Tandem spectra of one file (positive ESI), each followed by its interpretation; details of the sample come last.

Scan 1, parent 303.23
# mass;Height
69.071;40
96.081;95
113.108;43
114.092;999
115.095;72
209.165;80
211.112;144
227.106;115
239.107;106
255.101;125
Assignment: By mass alone: 114.092 C6H12NO+, 96.081 C6H10N+. It comes off at 151 s.

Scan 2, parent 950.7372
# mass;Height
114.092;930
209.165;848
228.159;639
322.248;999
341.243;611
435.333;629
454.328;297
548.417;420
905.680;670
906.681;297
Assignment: By mass alone: 114.092 C6H12NO+. It comes off at 151 s.

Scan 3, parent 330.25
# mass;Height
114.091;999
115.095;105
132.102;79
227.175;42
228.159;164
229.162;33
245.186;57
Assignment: By mass alone: 114.091 C6H12NO+. It comes off at 154 s.

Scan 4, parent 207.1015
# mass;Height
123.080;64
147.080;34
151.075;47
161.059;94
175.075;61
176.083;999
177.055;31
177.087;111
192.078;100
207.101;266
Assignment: By mass alone: 123.080 C8H11O+. It comes off at 157 s.

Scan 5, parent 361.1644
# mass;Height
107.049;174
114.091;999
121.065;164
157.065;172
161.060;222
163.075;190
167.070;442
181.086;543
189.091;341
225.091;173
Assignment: Possibly a dimer of the ion at 181.086. By mass alone: 121.065 C8H9O+, 114.091 C6H12NO+, 107.049 C7H7O+. It comes off at 158 s.

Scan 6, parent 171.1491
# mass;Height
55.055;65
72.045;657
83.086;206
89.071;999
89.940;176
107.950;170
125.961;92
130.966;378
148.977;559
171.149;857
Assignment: By mass alone: 89.071 C3H9N2O+, 83.086 C6H11+, 72.045 C3H6NO+, 55.055 C4H7+. It comes off at 158 s.

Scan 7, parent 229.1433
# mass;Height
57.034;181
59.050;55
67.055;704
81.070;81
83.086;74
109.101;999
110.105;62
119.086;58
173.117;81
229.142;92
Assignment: By mass alone: 109.101 C8H13+, 83.086 C6H11+, 81.070 C6H9+, 67.055 C5H7+, 59.050 C3H7O+, 57.034 C3H5O+. It comes off at 158 s.

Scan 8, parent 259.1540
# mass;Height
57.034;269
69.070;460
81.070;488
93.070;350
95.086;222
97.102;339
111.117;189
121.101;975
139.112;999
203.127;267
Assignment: By mass alone: 111.117 C8H15+, 97.102 C7H13+, 95.086 C7H11+, 93.070 C7H9+, 81.070 C6H9+, 69.070 C5H9+, 57.034 C3H5O+. It comes off at 158 s.

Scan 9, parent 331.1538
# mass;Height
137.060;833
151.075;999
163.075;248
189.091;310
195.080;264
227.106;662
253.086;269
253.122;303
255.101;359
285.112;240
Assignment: Unassigned. It comes off at 159 s.

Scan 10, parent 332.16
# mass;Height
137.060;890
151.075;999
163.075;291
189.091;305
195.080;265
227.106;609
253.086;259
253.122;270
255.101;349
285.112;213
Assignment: Likely calcium adduct ion: CaC11H29N2O5Na+. It comes off at 160 s.

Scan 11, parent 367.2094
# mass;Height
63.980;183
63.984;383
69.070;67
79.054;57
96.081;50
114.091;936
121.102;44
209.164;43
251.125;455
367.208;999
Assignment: By mass alone: 114.091 C6H12NO+, 96.081 C6H10N+, 79.054 C6H7+, 69.070 C5H9+. It comes off at 161 s.

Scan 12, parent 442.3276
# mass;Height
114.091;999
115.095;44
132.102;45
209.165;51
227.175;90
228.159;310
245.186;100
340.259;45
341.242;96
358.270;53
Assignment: By mass alone: 114.091 C6H12NO+. It comes off at 161 s.

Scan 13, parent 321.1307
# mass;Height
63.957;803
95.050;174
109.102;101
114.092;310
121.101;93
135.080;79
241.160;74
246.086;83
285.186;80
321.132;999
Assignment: By mass alone: 135.080 C9H11O+, 114.092 C6H12NO+, 109.102 C8H13+, 95.050 C6H7O+. It comes off at 162 s.

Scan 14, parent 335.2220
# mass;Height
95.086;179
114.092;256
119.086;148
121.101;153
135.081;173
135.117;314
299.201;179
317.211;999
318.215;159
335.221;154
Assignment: By mass alone: 135.081 C9H11O+, 119.086 C9H11+, 114.092 C6H12NO+, 95.086 C7H11+. It comes off at 164 s.

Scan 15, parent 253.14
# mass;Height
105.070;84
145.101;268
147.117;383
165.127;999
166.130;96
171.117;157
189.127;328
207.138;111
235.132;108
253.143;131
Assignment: Not annotated. It comes off at 164 s.

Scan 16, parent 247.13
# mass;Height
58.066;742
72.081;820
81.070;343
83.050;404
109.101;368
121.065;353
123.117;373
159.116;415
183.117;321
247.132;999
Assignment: By mass alone: 123.117 C9H15+, 121.065 C8H9O+, 109.101 C8H13+, 83.050 C5H7O+, 81.070 C6H9+, 72.081 C4H10N+, 58.066 C3H8N+. It comes off at 165 s.

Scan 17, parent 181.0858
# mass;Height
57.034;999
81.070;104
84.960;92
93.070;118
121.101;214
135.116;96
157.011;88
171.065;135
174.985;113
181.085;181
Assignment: By mass alone: 93.070 C7H9+, 81.070 C6H9+, 57.034 C3H5O+. It comes off at 166 s.

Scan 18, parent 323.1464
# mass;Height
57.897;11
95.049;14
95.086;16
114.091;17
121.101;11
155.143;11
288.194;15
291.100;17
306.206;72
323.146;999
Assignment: By mass alone: 155.143 C10H19O+, 114.091 C6H12NO+, 95.086 C7H11+, 95.049 C6H7O+. It comes off at 167 s.

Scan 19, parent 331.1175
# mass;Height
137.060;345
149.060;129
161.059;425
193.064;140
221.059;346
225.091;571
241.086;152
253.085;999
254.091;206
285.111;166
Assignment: Unassigned. It comes off at 167 s.

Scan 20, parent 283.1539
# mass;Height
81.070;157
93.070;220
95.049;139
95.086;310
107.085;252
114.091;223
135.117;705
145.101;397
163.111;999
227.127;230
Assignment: By mass alone: 145.101 C11H13+, 114.091 C6H12NO+, 107.085 C8H11+, 95.086 C7H11+, 95.049 C6H7O+, 93.070 C7H9+, 81.070 C6H9+. It comes off at 167 s.

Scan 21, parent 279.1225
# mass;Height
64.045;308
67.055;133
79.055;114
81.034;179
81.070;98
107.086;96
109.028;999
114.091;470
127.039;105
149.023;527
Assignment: By mass alone: 127.039 C6H7O3+, 114.091 C6H12NO+, 109.028 C6H5O2+, 107.086 C8H11+, 81.070 C6H9+, 81.034 C5H5O+, 79.055 C6H7+, 67.055 C5H7+. It comes off at 169 s.

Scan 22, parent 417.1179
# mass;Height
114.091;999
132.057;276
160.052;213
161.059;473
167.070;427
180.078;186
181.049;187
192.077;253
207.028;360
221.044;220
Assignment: By mass alone: 114.091 C6H12NO+. It comes off at 169 s.

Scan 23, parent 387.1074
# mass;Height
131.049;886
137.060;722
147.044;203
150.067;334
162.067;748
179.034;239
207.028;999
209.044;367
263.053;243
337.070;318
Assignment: No confident match or formula. It comes off at 171 s.

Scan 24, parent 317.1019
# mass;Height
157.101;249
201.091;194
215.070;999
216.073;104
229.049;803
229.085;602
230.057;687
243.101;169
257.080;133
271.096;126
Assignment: By mass alone: 157.101 C12H13+. It comes off at 171 s.

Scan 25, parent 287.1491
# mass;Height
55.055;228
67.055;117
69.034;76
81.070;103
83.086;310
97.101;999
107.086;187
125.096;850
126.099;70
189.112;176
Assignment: By mass alone: 125.096 C8H13O+, 107.086 C8H11+, 97.101 C7H13+, 83.086 C6H11+, 81.070 C6H9+, 69.034 C4H5O+, 67.055 C5H7+, 55.055 C4H7+. It comes off at 172 s.

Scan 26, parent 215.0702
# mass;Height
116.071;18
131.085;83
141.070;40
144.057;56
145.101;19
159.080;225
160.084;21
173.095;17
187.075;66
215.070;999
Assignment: By mass alone: 141.070 C11H9+. It comes off at 172 s.

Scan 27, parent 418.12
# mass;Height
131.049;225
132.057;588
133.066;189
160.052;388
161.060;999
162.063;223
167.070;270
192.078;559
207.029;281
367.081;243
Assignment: [M+H]+ of C21H20O9; a weak lead is Cleomiscosin C, COc1cc(C2Oc3c(OC)cc4ccc(=O)oc4c3OC2CO)cc(OC)c1O or something close to it. The selected precursor is its M+1 isotope peak. It comes off at 175 s.

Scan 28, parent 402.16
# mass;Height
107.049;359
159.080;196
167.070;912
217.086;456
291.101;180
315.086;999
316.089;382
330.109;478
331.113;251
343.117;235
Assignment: Likely calcium adduct ion: CaC14H34O8S+. It comes off at 176 s.

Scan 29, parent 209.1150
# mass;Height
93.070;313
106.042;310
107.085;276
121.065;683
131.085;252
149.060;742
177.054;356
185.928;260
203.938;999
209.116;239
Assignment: Unassigned. It comes off at 176 s.

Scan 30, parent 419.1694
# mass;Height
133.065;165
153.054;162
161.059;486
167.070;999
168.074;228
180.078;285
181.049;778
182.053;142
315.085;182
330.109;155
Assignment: Not annotated. It comes off at 176 s.

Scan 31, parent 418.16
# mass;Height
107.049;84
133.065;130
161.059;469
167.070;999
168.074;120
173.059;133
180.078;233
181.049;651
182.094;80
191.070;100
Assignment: By mass alone: 107.049 C7H7O+. It comes off at 177 s.

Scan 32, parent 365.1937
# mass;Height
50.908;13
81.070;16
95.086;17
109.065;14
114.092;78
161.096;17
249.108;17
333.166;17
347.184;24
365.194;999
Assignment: By mass alone: 114.092 C6H12NO+, 109.065 C7H9O+, 95.086 C7H11+, 81.070 C6H9+. It comes off at 177 s.

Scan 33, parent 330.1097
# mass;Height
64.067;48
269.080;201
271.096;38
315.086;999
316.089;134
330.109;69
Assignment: Likely metal adduct ion. It comes off at 177 s.

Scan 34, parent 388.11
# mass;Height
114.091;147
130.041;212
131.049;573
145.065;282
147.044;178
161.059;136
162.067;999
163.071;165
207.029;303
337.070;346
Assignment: [M+H]+ of C20H18O8; probably Cleomiscosin A, COc1cc(C2Oc3c(OC)cc4ccc(=O)oc4c3OC2CO)ccc1O or a near isomer. The selected precursor is its M+1 isotope peak. It comes off at 178 s.

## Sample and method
Sample origin: Euphorbiaceae
Acquired on: Q-Exactive Plus
Preparation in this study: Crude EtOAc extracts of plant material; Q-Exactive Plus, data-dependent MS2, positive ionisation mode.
Extract: ethyl acetate
Setting: New Caledonia
Method: Q-Exactive Plus, ddMS2, positive mode
Material: plant crude extract
Data set: New Caledonian Euphorbiaceae part1
